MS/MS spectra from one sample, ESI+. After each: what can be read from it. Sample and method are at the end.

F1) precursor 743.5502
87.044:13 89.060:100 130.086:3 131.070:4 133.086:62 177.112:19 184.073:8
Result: Tentatively CCCCCCCCCCCCCCOCCOCCOCCOCCOCCOCCOCCOCCOCCOCCOCCOCCO or a related isomer (C38H78O13, [M+H]+). Likely class: Organooxygen compounds. Observed at 3.3 min.
Peak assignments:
- 89.060 = C4H9O2+
- 87.044 = C4H7O2+
Possible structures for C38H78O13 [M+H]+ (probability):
- CCCCCCCCCCCCCCOCCOCCOCCOCCOCCOCCOCCOCCOCCOCCOCCOCCO (54%)
- none of these (46%)

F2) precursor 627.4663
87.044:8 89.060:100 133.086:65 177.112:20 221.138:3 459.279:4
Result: Tentatively CCCCCCCCCCCCOCCOCCOCCOCCOCCOCCOCCOCCOCCOCCO or a related isomer (C32H66O11, [M+H]+). Likely class: Organooxygen compounds. Observed at 2.9 min.
Peak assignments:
- 459.279 = C20H43O11+
- 89.060 = C4H9O2+
- 87.044 = C4H7O2+
Possible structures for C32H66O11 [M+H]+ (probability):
- CCCCCCCCCCCCOCCOCCOCCOCCOCCOCCOCCOCCOCCOCCO (54%)
- none of these (46%)

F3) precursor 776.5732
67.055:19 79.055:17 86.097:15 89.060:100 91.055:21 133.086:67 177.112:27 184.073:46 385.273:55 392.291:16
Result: Low-mass fragments fit 91.055 C7H7+, 89.060 C4H9O2+, 86.097 C5H12N+, 79.055 C6H7+, 67.055 C5H7+. Observed at 3.4 min.

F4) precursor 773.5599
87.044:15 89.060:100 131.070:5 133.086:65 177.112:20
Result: Best ion formula, uncertain: C39H81O14+. Another ion of the same compound would help confirm this. Observed at 3.0 min.
Peak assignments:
- 131.070 = C6H11O3+
- 89.060 = C4H9O2+
- 87.044 = C4H7O2+

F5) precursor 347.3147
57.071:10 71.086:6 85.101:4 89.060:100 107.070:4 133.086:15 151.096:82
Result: Tentatively 2-[2-(2-tetradecoxyethoxy)ethoxy]ethanol, CCCCCCCCCCCCCCOCCOCCOCCO or a related isomer (C20H42O4, [M+H]+). Likely class: Organooxygen compounds. Observed at 3.1 min.
Peak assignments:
- 151.096 = C6H15O4+
- 71.086 = C5H11+
- 57.071 = C4H9+
Possible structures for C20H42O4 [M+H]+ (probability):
- 2-[2-(2-tetradecoxyethoxy)ethoxy]ethanol, CCCCCCCCCCCCCCOCCOCCOCCO (43%)
- none of these (57%)

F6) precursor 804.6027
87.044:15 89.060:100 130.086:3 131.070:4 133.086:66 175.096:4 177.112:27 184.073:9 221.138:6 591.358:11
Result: Best ion formula, uncertain: C40H86NO14+. Likely class: Organooxygen compounds. Observed at 3.2 min.
Peak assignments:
- 591.358 = C26H55O14+
- 221.138 = C10H21O5+
- 131.070 = C6H11O3+
- 89.060 = C4H9O2+
- 87.044 = C4H7O2+
Possible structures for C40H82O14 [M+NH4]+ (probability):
- CCCCCCCCCCCCCCOCCOCCOCCOCCOCCOCCOCCOCCOCCOCCOCCOCCOCCO (42%)
- none of these (58%)

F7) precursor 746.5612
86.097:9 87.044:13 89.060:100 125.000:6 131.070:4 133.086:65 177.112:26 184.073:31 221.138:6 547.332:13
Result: Low-mass fragments fit 89.060 C4H9O2+, 87.044 C4H7O2+, 86.097 C5H12N+. Observed at 3.4 min.

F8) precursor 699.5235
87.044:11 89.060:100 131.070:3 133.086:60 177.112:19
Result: Tentatively CCCCCCCCCCCCCCOCCOCCOCCOCCOCCOCCOCCOCCOCCOCCOCCO or a related isomer (C36H74O12, [M+H]+). Likely class: Organooxygen compounds. Observed at 3.3 min.
Peak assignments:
- 89.060 = C4H9O2+
- 87.044 = C4H7O2+
Possible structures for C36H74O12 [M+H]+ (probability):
- CCCCCCCCCCCCCCOCCOCCOCCOCCOCCOCCOCCOCCOCCOCCOCCO (60%)
- none of these (40%)

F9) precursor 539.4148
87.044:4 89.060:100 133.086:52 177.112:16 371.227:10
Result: Tentatively Octaethylene glycol monododecyl ether, CCCCCCCCCCCCOCCOCCOCCOCCOCCOCCOCCOCCO or a related isomer (C28H58O9, [M+H]+). Likely class: Organooxygen compounds. Observed at 3.0 min.
Peak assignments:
- 371.227 = C16H35O9+
- 89.060 = C4H9O2+
- 87.044 = C4H7O2+
Possible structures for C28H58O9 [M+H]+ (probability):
- Octaethylene glycol monododecyl ether, CCCCCCCCCCCCOCCOCCOCCOCCOCCOCCOCCOCCO (46%)
- none of these (54%)

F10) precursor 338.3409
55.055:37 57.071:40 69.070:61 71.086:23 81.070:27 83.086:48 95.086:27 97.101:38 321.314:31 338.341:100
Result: C22H44NO+; most likely C22H43NO as [M+H]+. No structure assigned. Likely class: Fatty Acyls. Observed at 3.4 min.
Peak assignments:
- 338.341 = precursor
- 321.314 = C22H41O+ (loss of NH3)
- 97.101 = C7H13+
- 95.086 = C7H11+
- 83.086 = C6H11+
- 81.070 = C6H9+
- 71.086 = C5H11+
- 69.070 = C5H9+
- 57.071 = C4H9+
- 55.055 = C4H7+

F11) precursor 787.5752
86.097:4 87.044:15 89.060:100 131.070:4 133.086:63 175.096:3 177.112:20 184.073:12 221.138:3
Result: Tentatively CCCCCCCCCCCCCCOCCOCCOCCOCCOCCOCCOCCOCCOCCOCCOCCOCCOCCO or a related isomer (C40H82O14, [M+H]+). Likely class: Organooxygen compounds. Observed at 3.1 min.
Peak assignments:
- 184.073 = C9H12O4+•
- 131.070 = C6H11O3+
- 89.060 = C4H9O2+
- 87.044 = C4H7O2+
Possible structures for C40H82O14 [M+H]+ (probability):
- CCCCCCCCCCCCCCOCCOCCOCCOCCOCCOCCOCCOCCOCCOCCOCCOCCOCCO (64%)
- none of these (36%)

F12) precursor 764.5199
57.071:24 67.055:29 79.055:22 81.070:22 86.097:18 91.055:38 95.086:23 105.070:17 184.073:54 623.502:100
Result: The ion is C43H75NO8P+. Likely class: Glycerophospholipids. Observed at 3.3 min.
Peak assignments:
- 184.073 = C5H15NO4P+
- 105.070 = C8H9+
- 95.086 = C7H11+
- 91.055 = C7H7+
- 86.097 = C5H12N+
- 81.070 = C6H9+
- 79.055 = C6H7+
- 67.055 = C5H7+
- 57.071 = C4H9+

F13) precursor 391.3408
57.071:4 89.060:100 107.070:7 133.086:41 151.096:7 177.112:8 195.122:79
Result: Likely 2-[2-[2-(2-tetradecoxyethoxy)ethoxy]ethoxy]ethanol, CCCCCCCCCCCCCCOCCOCCOCCOCCO or a close isomer (C22H46O5, [M+H]+). Likely class: Organooxygen compounds. Observed at 3.1 min.
Peak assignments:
- 195.122 = C8H19O5+
- 151.096 = C6H15O4+
- 107.070 = C4H11O3+
Possible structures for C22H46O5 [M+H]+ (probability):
- 2-[2-[2-(2-tetradecoxyethoxy)ethoxy]ethoxy]ethanol, CCCCCCCCCCCCCCOCCOCCOCCOCCO (72%)
- none of these (28%)

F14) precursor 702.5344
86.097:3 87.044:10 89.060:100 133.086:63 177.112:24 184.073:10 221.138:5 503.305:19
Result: C35H76NO12+; most likely C35H72O12 as [M+NH4]+. No structure assigned. Likely class: Organooxygen compounds. Observed at 3.4 min.
Peak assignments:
- 503.305 = C22H47O12+
- 221.138 = C10H21O5+
- 89.060 = C4H9O2+
- 87.044 = C4H7O2+
Possible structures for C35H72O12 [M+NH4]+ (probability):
- CCCCCCCCCCCCCOCCOCCOCCOCCOCCOCCOCCOCCOCCOCCOCCO (46%)
- CC(C)CCCCCCCCCCOCCOCCOCCOCCOCCOCCOCCOCCOCCOCCOCCO (4%)
- none of these (50%)

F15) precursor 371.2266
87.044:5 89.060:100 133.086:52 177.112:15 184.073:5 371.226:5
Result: Tentatively Octaethylene glycol, OCCOCCOCCOCCOCCOCCOCCOCCO (C16H34O9, [M+H]+). Likely class: Organooxygen compounds. Observed at 3.3 min.
Peak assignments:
- 371.226 = precursor
- 89.060 = C4H9O2+
- 87.044 = C4H7O2+
Possible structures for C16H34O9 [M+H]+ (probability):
- Octaethylene glycol, OCCOCCOCCOCCOCCOCCOCCOCCO (64%)
- none of these (36%)

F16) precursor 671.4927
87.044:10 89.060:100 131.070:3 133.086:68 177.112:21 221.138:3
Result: Best ion formula, uncertain: C34H71O12+. Likely class: Organooxygen compounds. Observed at 2.9 min.
Peak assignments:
- 89.060 = C4H9O2+
- 87.044 = C4H7O2+

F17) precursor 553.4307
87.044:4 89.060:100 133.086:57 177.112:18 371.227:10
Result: C29H61O9+; most likely C29H60O9 as [M+H]+. No structure assigned. Observed at 3.4 min.
Peak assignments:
- 371.227 = C16H35O9+
- 89.060 = C4H9O2+
- 87.044 = C4H7O2+
Possible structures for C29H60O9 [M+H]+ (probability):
- CCCCCCCCCCCC(C)OCCOCCOCCOCCOCCOCCOCCOCCO (14%)
- CCCCCCCCCCCCCOCCOCCOCCOCCOCCOCCOCCOCCO (11%)
- none of these (75%)

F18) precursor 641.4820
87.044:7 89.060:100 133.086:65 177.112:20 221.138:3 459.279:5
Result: Tentatively C13-Alcohol-10-ethoxylate, CCCCCCCCCCCCCOCCOCCOCCOCCOCCOCCOCCOCCOCCOCCO or a related isomer (C33H68O11, [M+H]+). Likely class: Organooxygen compounds. Observed at 3.0 min.
Peak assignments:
- 459.279 = C20H43O11+
- 89.060 = C4H9O2+
- 87.044 = C4H7O2+
Possible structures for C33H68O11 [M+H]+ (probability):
- C13-Alcohol-10-ethoxylate, CCCCCCCCCCCCCOCCOCCOCCOCCOCCOCCOCCOCCOCCOCCO (34%)
- CC(C)CCCCCCCCCCOCCOCCOCCOCCOCCOCCOCCOCCOCCOCCO (3%)
- none of these (63%)

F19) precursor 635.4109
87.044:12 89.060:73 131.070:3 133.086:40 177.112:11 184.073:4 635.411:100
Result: Best ion formula, uncertain: C31H64KO10+. Another ion of the same compound would help confirm this. Observed at 3.0 min.
Peak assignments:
- 635.411 = precursor
- 131.070 = C6H11O3+
- 89.060 = C4H9O2+
- 87.044 = C4H7O2+

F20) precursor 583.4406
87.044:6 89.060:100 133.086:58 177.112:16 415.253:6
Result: Likely Polidocanol, CCCCCCCCCCCCOCCOCCOCCOCCOCCOCCOCCOCCOCCO or a close isomer (C30H62O10, [M+H]+). Likely class: Organooxygen compounds. Observed at 3.0 min.
Peak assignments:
- 415.253 = C18H39O10+
- 89.060 = C4H9O2+
- 87.044 = C4H7O2+
Possible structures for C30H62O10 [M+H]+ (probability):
- Polidocanol, CCCCCCCCCCCCOCCOCCOCCOCCOCCOCCOCCOCCOCCO (50%)
- none of these (50%)

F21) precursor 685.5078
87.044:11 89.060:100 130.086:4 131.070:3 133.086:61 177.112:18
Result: Best ion formula, uncertain: C35H73O12+. This scan alone may not settle the call. Observed at 3.4 min.
Peak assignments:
- 89.060 = C4H9O2+
- 87.044 = C4H7O2+

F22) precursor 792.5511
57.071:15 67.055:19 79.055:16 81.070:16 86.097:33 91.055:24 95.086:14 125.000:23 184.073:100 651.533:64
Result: Best ion formula, uncertain: C45H79NO8P+. Likely class: Glycerophospholipids. Observed at 3.3 min.
Peak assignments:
- 184.073 = C5H15NO4P+
- 125.000 = C2H6O4P+
- 95.086 = C7H11+
- 91.055 = C7H7+
- 86.097 = C5H12N+
- 81.070 = C6H9+
- 79.055 = C6H7+
- 67.055 = C5H7+
- 57.071 = C4H9+

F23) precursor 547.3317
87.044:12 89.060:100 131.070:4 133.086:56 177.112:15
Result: Tentatively dodecaethylene glycol, OCCOCCOCCOCCOCCOCCOCCOCCOCCOCCOCCOCCO (C24H50O13, [M+H]+). Likely class: Organooxygen compounds. Observed at 3.1 min.
Peak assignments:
- 89.060 = C4H9O2+
- 87.044 = C4H7O2+
Possible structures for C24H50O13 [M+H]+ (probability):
- dodecaethylene glycol, OCCOCCOCCOCCOCCOCCOCCOCCOCCOCCOCCOCCO (63%)
- none of these (37%)

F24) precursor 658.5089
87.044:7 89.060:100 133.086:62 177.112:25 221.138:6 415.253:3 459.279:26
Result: C33H72NO11+; most likely C33H68O11 as [M+NH4]+. No structure assigned. Likely class: Organooxygen compounds. Observed at 3.4 min.
Peak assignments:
- 459.279 = C20H43O11+
- 221.138 = C10H21O5+
- 89.060 = C4H9O2+
- 87.044 = C4H7O2+
Possible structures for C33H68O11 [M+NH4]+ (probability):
- C13-Alcohol-10-ethoxylate, CCCCCCCCCCCCCOCCOCCOCCOCCOCCOCCOCCOCCOCCOCCO (23%)
- CCCCCCCCCCCC(C)OCCOCCOCCOCCOCCOCCOCCOCCOCCOCCO (20%)
- CC(C)CCCCCCCCCCOCCOCCOCCOCCOCCOCCOCCOCCOCCOCCO (5%)
- none of these (52%)

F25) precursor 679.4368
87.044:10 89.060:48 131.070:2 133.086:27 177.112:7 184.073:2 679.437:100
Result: Best ion formula, uncertain: C33H68KO11+. Another ion of the same compound would help confirm this. Observed at 3.0 min.
Peak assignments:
- 679.437 = precursor
- 131.070 = C6H11O3+
- 89.060 = C4H9O2+
- 87.044 = C4H7O2+

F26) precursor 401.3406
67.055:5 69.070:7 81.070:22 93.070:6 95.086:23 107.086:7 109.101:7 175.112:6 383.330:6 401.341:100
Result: Tentatively 7-Oxocholesterol, CC(C)CCCC(C)C1CCC2C3C(=O)C=C4CC(O)CCC4(C)C3CCC12C or a related isomer (C27H44O2, [M+H]+). Likely class: Steroids and steroid derivatives. Observed at 3.3 min.
Peak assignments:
- 401.341 = precursor
- 383.330 = C27H43O+ (loss of H2O)
- 175.112 = C12H15O+
- 109.101 = C8H13+
- 107.086 = C8H11+
- 95.086 = C7H11+
- 93.070 = C7H9+
- 81.070 = C6H9+
- 69.070 = C5H9+
- 67.055 = C5H7+

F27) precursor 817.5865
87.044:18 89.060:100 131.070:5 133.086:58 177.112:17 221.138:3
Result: Tentatively CCCCCCCCCCCCCOCCOCCOCCOCCOCCOCCOCCOCCOCCOCCOCCOCCOCCOCCO or a related isomer (C41H84O15, [M+H]+). Observed at 3.0 min.
Peak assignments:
- 131.070 = C6H11O3+
- 89.060 = C4H9O2+
- 87.044 = C4H7O2+
Possible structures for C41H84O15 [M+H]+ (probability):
- CCCCCCCCCCCCCOCCOCCOCCOCCOCCOCCOCCOCCOCCOCCOCCOCCOCCOCCO (54%)
- none of these (46%)

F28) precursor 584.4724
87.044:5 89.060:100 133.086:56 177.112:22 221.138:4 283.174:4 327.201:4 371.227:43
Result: Tentatively CCCCCCCCCCCCCCOCCOCCOCCOCCOCCOCCOCCOCCO or a related isomer (C30H62O9, [M+NH4]+). Likely class: Organooxygen compounds. Observed at 3.3 min.
Peak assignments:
- 371.227 = C16H35O9+
- 283.174 = C12H27O7+
- 221.138 = C10H21O5+
- 89.060 = C4H9O2+
- 87.044 = C4H7O2+
Possible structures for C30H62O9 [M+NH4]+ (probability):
- CCCCCCCCCCCCCCOCCOCCOCCOCCOCCOCCOCCOCCO (60%)
- none of these (40%)

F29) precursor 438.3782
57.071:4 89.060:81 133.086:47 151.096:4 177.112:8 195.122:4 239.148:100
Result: C23H52NO6+; most likely C23H48O6 as [M+NH4]+. No structure assigned. Likely class: Organooxygen compounds. Observed at 3.3 min.
Peak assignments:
- 239.148 = C10H23O6+
- 151.096 = C6H15O4+
Possible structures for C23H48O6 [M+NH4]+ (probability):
- 2-[2-[2-[2-(2-tridecoxyethoxy)ethoxy]ethoxy]ethoxy]ethanol, CCCCCCCCCCCCCOCCOCCOCCOCCOCCO (20%)
- CCCCCCCCCCCC(C)OCCOCCOCCOCCOCCO (in silico) (11%)
- none of these (69%)

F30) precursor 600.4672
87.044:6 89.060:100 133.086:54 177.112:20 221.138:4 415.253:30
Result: Likely Polidocanol, CCCCCCCCCCCCOCCOCCOCCOCCOCCOCCOCCOCCOCCO or a close isomer (C30H62O10, [M+NH4]+). Likely class: Organooxygen compounds. Observed at 3.0 min.
Peak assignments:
- 415.253 = C18H39O10+
- 221.138 = C10H21O5+
- 89.060 = C4H9O2+
- 87.044 = C4H7O2+
Possible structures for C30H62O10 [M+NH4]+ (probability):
- Polidocanol, CCCCCCCCCCCCOCCOCCOCCOCCOCCOCCOCCOCCOCCO (86%)
- none of these (14%)

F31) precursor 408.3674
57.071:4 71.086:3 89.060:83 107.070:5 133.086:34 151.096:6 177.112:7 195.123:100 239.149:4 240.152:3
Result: Tentatively 2-[2-[2-(2-tetradecoxyethoxy)ethoxy]ethoxy]ethanol, CCCCCCCCCCCCCCOCCOCCOCCOCCO or a related isomer (C22H46O5, [M+NH4]+). Likely class: Organooxygen compounds. Observed at 3.1 min.
Peak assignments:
- 195.123 = C8H19O5+
- 151.096 = C6H15O4+
- 107.070 = C4H11O3+
- 57.071 = C4H9+
Possible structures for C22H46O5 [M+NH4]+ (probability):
- 2-[2-[2-(2-tetradecoxyethoxy)ethoxy]ethoxy]ethanol, CCCCCCCCCCCCCCOCCOCCOCCOCCO (38%)
- none of these (62%)

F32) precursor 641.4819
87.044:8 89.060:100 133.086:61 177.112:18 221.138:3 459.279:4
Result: Tentatively C13-Alcohol-10-ethoxylate, CCCCCCCCCCCCCOCCOCCOCCOCCOCCOCCOCCOCCOCCOCCO or a related isomer (C33H68O11, [M+H]+). Likely class: Organooxygen compounds. Observed at 3.4 min.
Peak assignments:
- 459.279 = C20H43O11+
- 89.060 = C4H9O2+
- 87.044 = C4H7O2+
Possible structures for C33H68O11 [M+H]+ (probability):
- C13-Alcohol-10-ethoxylate, CCCCCCCCCCCCCOCCOCCOCCOCCOCCOCCOCCOCCOCCOCCO (34%)
- CC(C)CCCCCCCCCCOCCOCCOCCOCCOCCOCCOCCOCCOCCOCCO (3%)
- none of these (63%)

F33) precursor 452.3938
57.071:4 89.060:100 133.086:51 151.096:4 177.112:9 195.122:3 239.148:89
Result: Tentatively CCCCCCCCCCCCCCOCCOCCOCCOCCOCCO or a related isomer (C24H50O6, [M+NH4]+). Likely class: Organooxygen compounds. Observed at 3.3 min.
Peak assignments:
- 239.148 = C10H23O6+
Possible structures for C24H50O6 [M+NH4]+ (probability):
- CCCCCCCCCCCCCCOCCOCCOCCOCCOCCO (63%)
- none of these (37%)

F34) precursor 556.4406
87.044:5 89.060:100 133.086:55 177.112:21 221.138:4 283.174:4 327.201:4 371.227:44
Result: Likely Octaethylene glycol monododecyl ether, CCCCCCCCCCCCOCCOCCOCCOCCOCCOCCOCCOCCO or a close isomer (C28H58O9, [M+NH4]+). Likely class: Organooxygen compounds. Observed at 3.0 min.
Peak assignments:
- 371.227 = C16H35O9+
- 327.201 = C14H31O8+
- 283.174 = C12H27O7+
- 221.138 = C10H21O5+
- 89.060 = C4H9O2+
- 87.044 = C4H7O2+
Possible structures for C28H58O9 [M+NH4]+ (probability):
- Octaethylene glycol monododecyl ether, CCCCCCCCCCCCOCCOCCOCCOCCOCCOCCOCCOCCO (74%)
- none of these (26%)

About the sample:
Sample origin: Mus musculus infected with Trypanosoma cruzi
Acquired on: q-exactive plus
Material: left ventricle, outer wall
Health: chronic Chagas disease
Treatment: Trypanosoma cruzi infection
Study: chronic-stage Chagas disease - inner vs outer left ventricle (mouse)
Repository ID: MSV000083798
